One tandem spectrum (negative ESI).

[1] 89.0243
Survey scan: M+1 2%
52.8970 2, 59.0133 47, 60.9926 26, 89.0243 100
Neutral losses: C2H4 to 60.9926, CH2O to 59.0133. Assigned ions: 60.9926 CHO3-, 59.0133 C2H3O2-. C3H5O3-; most likely C3H6O3 as [M-H]-. No structure assigned. (p = 0.89). Eluted at 38.4 min.
Ranked candidates for C3H6O3 [M-H]-: oxetane-2,2-diol, OC1(O)CCO1 7% | Methoxyacetic acid, COCC(=O)O 4% | Glyceraldehyde, O=CC(O)CO 3% | oxetane-2,4-diol, OC1CC(O)O1 3% | 2-methyloxirane-2,3-diol, CC1(O)OC1O 3% | other 80%

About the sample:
Organism: Mus musculus
Mass spectrometer: Thermo Exactive Plus Orbitrap
Method: HILIC, negative mode
Material: bone marrow-derived macrophages
Genotype: wild type
Treatment: LPS
Time: 9 h
Sample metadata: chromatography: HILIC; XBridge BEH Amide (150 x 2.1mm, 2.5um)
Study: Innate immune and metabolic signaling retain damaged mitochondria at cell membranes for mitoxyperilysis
